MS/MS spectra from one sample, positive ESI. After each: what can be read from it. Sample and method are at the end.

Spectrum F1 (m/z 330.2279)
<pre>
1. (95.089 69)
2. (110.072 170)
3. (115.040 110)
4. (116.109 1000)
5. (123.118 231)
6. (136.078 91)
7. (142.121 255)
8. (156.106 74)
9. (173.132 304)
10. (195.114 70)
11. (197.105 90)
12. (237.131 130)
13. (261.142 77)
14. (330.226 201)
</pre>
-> Ion formula C17H32NO5+; adduct and structure open. A better scan would help confirm this. Much of the strong signal is not assigned to this ion. It comes off at 2.8 min.

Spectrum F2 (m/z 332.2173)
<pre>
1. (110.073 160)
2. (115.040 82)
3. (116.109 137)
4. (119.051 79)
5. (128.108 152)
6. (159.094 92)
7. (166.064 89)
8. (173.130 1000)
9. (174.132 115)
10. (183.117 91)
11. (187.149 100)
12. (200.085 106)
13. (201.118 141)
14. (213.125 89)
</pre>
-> Ion formula C15H30N3O5+; adduct and structure open. A better scan would help confirm this. It comes off at 2.9 min.
Structure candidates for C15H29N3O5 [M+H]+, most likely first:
Ser-Leu-Leu, CC(C)CC(NC(=O)C(CC(C)C)NC(=O)C(N)CO)C(=O)O: 12%
Thr-Val-Leu, CC(C)CC(NC(=O)C(NC(=O)C(N)C(C)O)C(C)C)C(=O)O: 8%
Ser-Ile-Ile, CCC(C)C(NC(=O)C(NC(=O)C(N)CO)C(C)CC)C(=O)O: 6%
Ser-Leu-Ile, CCC(C)C(NC(=O)C(CC(C)C)NC(=O)C(N)CO)C(=O)O: 4%
Ser-Ile-Leu, CCC(C)C(NC(=O)C(N)CO)C(=O)NC(CC(C)C)C(=O)O: 3%
none of these: 67%

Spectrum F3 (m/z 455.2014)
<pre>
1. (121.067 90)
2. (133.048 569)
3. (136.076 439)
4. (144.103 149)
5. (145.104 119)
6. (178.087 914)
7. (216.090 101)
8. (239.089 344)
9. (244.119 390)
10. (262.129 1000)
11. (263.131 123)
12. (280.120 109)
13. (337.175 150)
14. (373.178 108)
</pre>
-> Low-mass fragments fit 144.103 C7H14NO2+. Formula: undetermined. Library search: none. It comes off at 2.9 min.

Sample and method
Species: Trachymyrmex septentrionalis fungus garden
MS platform: maXis
Extract: dichloromethane:methanol 2:1
Material: fungus garden
Method: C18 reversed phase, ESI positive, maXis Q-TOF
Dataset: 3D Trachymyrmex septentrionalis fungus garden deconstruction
